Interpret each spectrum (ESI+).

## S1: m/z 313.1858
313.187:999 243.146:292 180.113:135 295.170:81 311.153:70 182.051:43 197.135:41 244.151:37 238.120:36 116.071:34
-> Ranked ion formulas (unconfirmed): C14H25N4O4+ (54% of fragment height). tR 37 s.

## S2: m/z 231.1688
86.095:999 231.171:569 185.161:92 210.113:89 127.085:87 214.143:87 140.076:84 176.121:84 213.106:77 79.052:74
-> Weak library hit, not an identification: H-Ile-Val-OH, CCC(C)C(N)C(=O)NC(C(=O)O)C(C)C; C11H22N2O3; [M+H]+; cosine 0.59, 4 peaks. Ranked ion formulas (unconfirmed): C11H23N2O3+ (31% of fragment height). Top candidate: [M+H]+ of C11H22N2O3. Assuming C11H23N2O3+: assigned ions: 214.143 C11H20NO3+, 127.085 C6H11N2O+, 86.095 C5H12N+. tR 43 s.

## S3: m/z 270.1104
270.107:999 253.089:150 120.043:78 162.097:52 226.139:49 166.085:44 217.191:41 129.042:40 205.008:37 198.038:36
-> Tentative composition C14H17NNaO3+. Another ion of the same compound would help confirm this. tR 114 s.

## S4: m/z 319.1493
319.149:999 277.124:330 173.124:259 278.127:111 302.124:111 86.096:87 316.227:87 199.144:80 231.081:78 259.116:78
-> Low-mass fragments fit 86.096 C5H12N+. tR 120 s.

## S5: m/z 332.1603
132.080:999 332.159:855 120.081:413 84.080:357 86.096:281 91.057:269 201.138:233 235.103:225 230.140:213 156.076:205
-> Ranked ion formulas (unconfirmed): C17H22N3O4+ (72% of fragment height). Low-mass fragments fit 132.080 C9H10N+, 120.081 C8H10N+, 86.096 C5H12N+, 84.080 C5H10N+. tR 137 s.

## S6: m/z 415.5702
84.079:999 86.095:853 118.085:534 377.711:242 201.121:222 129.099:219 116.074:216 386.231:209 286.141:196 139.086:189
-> Low-mass fragments fit 118.085 C5H12NO2+, 86.095 C5H12N+. tR 139 s.

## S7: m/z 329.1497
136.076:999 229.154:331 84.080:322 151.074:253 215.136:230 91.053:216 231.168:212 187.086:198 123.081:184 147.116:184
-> Tentative composition C18H21N2O4+. tR 141 s.

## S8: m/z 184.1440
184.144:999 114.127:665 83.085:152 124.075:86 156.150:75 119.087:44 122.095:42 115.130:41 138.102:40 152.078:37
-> Tentative composition C9H18N3O+. Another ion of the same compound would help confirm this. Confidence 0.75. tR 143 s.
Peaks: 83.085: C6H11+; 114.127: C7H16N+; 122.095: C8H12N+; 124.075: C7H10NO+; 138.102: C7H12N3+; 184.144: precursor

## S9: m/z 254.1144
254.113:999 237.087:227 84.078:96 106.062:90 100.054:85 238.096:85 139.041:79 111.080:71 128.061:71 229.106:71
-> Neutral losses: NH3 to 237.087. Low-mass fragments fit 111.080 C7H11O+. tR 143 s.

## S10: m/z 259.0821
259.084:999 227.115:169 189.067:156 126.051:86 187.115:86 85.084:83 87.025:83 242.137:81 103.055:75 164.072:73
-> Unassigned. tR 146 s.

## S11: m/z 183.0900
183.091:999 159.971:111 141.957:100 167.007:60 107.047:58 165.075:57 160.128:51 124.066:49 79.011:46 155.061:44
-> No annotation. tR 148 s.

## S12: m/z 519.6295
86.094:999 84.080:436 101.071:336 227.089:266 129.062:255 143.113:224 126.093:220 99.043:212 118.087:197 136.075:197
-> Low-mass fragments fit 136.075 C8H10NO+, 101.071 C4H9N2O+, 84.080 C5H10N+. tR 149 s.

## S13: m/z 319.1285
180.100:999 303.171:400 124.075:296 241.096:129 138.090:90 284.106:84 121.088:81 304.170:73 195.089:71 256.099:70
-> Low-mass fragments fit 124.075 C7H10NO+. tR 158 s.

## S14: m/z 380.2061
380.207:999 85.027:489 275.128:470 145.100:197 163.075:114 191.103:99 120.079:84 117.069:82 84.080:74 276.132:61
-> Likely formula C20H29NO6 ([M+H]+, ion C20H30NO6+). Confidence 0.80. tR 159 s.
Peaks: 84.080: C5H10N+; 117.069: C9H9+; 120.079: C8H10N+; 145.100: C11H13+; 163.075: C10H11O2+; 275.128: C16H19O4+; 380.207: precursor

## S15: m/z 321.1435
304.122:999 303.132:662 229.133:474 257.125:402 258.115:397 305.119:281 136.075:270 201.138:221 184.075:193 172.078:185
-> Tentative composition C16H21N2O5+. This scan alone may not settle the call. Confidence 0.86. tR 162 s.
Peaks: 136.075: C8H10NO+; 184.075: C12H10NO+; 201.138: C13H17N2+; 229.133: C14H17N2O+; 257.125: C12H19NO5+•; 303.132: C16H19N2O4+

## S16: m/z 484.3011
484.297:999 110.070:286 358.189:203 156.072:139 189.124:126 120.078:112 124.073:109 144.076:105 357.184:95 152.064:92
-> Low-mass fragments fit 144.076 C5H10N3O2+, 110.070 C5H8N3+. tR 165 s.

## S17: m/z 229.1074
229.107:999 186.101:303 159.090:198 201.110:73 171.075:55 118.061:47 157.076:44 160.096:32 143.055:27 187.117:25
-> Tentative composition C12H13N4O+. The call may need more than this one scan. Confidence 0.71. tR 169 s.
Peaks: 157.076: C10H9N2+; 159.090: C10H11N2+; 186.101: C11H12N3+; 229.107: precursor

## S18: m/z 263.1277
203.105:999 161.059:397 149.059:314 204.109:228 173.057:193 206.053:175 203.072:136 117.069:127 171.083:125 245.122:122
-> Ion formula C15H19O4+; adduct and structure open. This scan alone may not settle the call. Confidence 0.96. tR 170 s.
Peaks: 117.069: C9H9+; 149.059: C9H9O2+; 161.059: C10H9O2+; 203.105: C13H15O2+

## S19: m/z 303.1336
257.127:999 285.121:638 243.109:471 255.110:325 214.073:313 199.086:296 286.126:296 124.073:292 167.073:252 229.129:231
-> Likely formula C16H18N2O4 ([M+H]+, ion C16H19N2O4+). tR 175 s.

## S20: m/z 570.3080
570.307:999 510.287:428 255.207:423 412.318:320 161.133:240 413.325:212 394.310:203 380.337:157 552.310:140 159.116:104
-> Likely formula C29H47NO8S ([M+H]+, ion C29H48NO8S+). Likely class: Steroids and steroid derivatives. This scan alone may not settle the call. Confidence 0.88. tR 180 s.
Peaks: 159.116: C12H15+; 161.133: C12H17+; 412.318: C27H42NO2+; 413.325: C24H45O5+; 510.287: C27H44NO6S+; 570.307: precursor

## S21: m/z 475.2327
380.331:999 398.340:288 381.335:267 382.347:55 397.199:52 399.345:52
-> Ion formula C26H35O8+; adduct and structure open. This scan alone may not settle the call. Some main peaks are unassigned, so the spectrum may be mixed. tR 181 s.

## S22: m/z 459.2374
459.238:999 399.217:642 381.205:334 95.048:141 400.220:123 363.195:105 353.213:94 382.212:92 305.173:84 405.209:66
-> Likely formula C26H34O7 ([M+H]+, ion C26H35O7+). tR 185 s.

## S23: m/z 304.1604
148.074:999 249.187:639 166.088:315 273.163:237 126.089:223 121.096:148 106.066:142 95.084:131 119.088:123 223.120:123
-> Low-mass fragments fit 121.096 C4H13N2O2+, 95.084 C7H11+. tR 190 s.

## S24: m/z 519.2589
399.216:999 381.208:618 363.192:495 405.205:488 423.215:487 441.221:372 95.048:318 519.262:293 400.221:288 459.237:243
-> Likely formula C28H38O9 ([M+H]+, ion C28H39O9+). Confidence 0.77. tR 191 s.
Peaks: 381.208: C17H33O9+; 399.216: C24H31O5+; 405.205: C26H29O4+; 423.215: C26H31O5+; 459.237: C26H35O7+

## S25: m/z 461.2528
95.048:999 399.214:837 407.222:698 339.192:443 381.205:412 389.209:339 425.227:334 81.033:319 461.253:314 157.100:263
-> Tentative composition C26H37O7+. Confidence 0.89. tR 191 s.
Peaks: 81.033: C5H5O+; 95.048: C6H7O+; 157.100: C12H13+; 339.192: C22H27O3+; 381.205: C24H29O4+; 389.209: C26H29O3+; 399.214: C24H31O5+; 425.227: C26H33O5+; 461.253: precursor

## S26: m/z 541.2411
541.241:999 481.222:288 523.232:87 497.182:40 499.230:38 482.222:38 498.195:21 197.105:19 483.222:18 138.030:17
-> Tentative composition C28H38NaO9+. This scan alone may not settle the call. tR 192 s.

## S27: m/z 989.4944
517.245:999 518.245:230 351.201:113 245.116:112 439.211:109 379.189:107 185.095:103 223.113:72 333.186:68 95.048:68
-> Tentative composition C48H77O21+. Confidence 0.55. tR 195 s.
Peaks: 95.048: C6H7O+; 185.095: C13H13O+; 245.116: C15H17O3+; 351.201: C16H31O8+; 379.189: C24H27O4+; 439.211: C26H31O6+; 517.245: C21H41O14+

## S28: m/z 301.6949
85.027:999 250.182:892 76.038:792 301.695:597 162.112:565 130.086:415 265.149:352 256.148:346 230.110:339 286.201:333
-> Low-mass fragments fit 85.027 C4H5O2+, 76.038 C2H6NO2+. tR 215 s.

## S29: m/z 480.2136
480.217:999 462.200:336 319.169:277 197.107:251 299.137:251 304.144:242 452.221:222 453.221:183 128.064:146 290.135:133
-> Ranked ion formulas (unconfirmed): C26H30N3O6+ (76% of fragment height); C21H35N3NaO6S+ (80% of fragment height); C23H34N3O6S+ (86% of fragment height). Neutral losses: H2O to 462.200. tR 219 s.

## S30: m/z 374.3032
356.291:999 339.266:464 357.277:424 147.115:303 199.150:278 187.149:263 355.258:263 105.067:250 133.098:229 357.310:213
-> Tentative composition C24H40NO2+. tR 225 s.

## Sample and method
Species: Homo sapiens
MS platform: maXis
Material: feces
Clinical group: healthy
Extract: methanol-water (1:1)
Method: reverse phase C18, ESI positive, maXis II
Data set: twin study
